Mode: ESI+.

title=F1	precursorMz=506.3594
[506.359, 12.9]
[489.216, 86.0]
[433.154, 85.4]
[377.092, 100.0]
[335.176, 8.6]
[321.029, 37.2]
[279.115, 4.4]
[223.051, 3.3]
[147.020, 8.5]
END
Ion formula probably C26H53NO6P+. Much of the strong signal is not assigned to this ion. RT 2.0 min.

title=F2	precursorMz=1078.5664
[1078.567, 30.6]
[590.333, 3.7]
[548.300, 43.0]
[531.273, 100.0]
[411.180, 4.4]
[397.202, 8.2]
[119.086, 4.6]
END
Ion formula probably C66H80NO12+. Another ion of the same compound would help confirm this. Much of the strong signal is not assigned to this ion. RT 2.1 min.

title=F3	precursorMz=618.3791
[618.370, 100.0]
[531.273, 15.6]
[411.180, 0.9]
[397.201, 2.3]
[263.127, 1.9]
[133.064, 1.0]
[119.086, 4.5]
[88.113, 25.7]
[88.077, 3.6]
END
Fragments with one fitting formula: 119.086 C9H11+, 88.077 C4H10NO+. RT 2.0 min.

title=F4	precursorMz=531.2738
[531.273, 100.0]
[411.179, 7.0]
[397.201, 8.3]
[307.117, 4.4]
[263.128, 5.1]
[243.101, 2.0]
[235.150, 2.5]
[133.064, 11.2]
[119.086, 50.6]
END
Ion formula probably C33H39O6+. Another ion of the same compound would help confirm this. Estimated probability 0.76. RT 2.0 min.
Annotated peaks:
- 531.273 = C33H39O6+ (precursor)
- 411.179 = C24H27O6+
- 397.201 = C24H29O5+
- 307.117 = C16H19O6+
- 263.128 = C15H19O4+
- 235.150 = C18H19+
- 119.086 = C9H11+

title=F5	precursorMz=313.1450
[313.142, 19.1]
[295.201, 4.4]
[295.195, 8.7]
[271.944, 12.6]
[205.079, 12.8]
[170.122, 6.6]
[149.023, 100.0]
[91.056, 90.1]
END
Ion formula probably C19H21O4+. A better scan would help confirm this. RT 2.1 min.

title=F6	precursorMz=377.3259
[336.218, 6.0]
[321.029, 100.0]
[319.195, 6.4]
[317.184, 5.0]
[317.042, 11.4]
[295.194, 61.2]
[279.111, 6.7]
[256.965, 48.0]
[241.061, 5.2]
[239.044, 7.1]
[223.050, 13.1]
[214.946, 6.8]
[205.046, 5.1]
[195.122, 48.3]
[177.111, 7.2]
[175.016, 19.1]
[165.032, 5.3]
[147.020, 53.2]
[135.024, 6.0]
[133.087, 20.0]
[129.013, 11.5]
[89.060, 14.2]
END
Ion formula probably C21H45O5+. RT 2.1 min.

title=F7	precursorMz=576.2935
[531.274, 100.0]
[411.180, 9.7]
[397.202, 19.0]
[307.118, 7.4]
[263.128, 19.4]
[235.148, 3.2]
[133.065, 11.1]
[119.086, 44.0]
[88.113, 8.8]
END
Ranked ion formulas (unconfirmed): C27H47NO10P+ 0.57. Top candidate: [M+H]+ of C27H46NO10P. Assuming C27H47NO10P+: peaks explained: 531.274 C26H44O9P+, 307.118 C16H19O6+, 263.128 C15H19O4+, 133.065 C9H9O+, 119.086 C9H11+, 88.113 C5H14N+. Neutral losses: CH3NO to 531.274. RT 2.1 min.

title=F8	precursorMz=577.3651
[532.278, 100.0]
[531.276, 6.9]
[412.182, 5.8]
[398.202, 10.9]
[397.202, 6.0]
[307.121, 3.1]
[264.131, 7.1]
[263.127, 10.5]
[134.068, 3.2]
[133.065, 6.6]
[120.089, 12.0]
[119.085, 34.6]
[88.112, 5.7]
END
Fragments with one fitting formula: 119.085 C9H11+, 88.112 C5H14N+. RT 2.1 min.

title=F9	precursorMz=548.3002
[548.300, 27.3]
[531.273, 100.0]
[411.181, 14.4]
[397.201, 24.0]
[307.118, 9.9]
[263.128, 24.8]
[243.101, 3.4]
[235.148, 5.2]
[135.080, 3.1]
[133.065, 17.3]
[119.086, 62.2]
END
C33H42NO6+; most likely C33H38O6 as [M+NH4]+. No structure assigned. Estimated probability 0.90. RT 2.1 min.
Annotated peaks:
- 548.300 = C33H42NO6+ (precursor)
- 531.273 = C33H39O6+ (loss of NH3)
- 411.181 = C24H27O6+
- 397.201 = C24H29O5+
- 307.118 = C16H19O6+
- 263.128 = C15H19O4+
- 235.148 = C18H19+
- 133.065 = C9H9O+
- 119.086 = C9H11+

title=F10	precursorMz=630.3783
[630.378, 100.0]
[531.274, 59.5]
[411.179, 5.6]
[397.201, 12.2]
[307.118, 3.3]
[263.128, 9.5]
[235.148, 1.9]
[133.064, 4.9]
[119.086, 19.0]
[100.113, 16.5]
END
Ranked ion formulas (unconfirmed): C39H52NO6+ 0.49. Fragments with one fitting formula: 119.086 C9H11+, 100.113 C6H14N+. RT 2.1 min.

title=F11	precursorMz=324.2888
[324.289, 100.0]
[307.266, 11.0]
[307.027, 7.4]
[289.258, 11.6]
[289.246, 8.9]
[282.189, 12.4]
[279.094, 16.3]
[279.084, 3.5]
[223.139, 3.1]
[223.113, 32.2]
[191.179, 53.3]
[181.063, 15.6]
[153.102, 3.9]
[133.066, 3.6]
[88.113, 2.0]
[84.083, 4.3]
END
Ion formula probably C20H38NO2+. RT 2.1 min.

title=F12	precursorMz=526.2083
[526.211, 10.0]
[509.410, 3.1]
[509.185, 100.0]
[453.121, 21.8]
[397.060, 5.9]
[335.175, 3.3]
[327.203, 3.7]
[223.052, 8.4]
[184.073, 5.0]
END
Neutral losses: NH3 to 509.185. RT 2.1 min.

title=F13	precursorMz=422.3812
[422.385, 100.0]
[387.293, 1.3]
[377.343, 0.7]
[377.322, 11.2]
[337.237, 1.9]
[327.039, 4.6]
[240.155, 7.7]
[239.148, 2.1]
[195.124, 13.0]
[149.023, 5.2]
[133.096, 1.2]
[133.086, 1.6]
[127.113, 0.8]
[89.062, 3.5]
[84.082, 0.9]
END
Ion formula probably C23H52NO5+. A better scan would help confirm this. RT 2.1 min.

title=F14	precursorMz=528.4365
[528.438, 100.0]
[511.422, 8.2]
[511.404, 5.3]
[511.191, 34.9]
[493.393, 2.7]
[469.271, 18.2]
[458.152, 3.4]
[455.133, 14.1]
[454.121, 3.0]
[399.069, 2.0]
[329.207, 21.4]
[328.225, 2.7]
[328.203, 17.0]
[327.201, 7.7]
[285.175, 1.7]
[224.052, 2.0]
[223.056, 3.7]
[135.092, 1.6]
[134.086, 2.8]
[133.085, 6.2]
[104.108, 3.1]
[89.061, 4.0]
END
Fragments with one fitting formula: 104.108 C5H14NO+, 89.061 C4H9O2+. RT 2.1 min.

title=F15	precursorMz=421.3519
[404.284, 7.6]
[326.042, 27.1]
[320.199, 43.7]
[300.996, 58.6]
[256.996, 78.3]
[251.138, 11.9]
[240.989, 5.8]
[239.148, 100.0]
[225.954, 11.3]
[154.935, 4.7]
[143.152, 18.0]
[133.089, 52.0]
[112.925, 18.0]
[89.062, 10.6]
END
Ion formula probably C23H49O6+. A better scan would help confirm this. RT 2.0 min.

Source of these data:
Run type: pooled QC
Method: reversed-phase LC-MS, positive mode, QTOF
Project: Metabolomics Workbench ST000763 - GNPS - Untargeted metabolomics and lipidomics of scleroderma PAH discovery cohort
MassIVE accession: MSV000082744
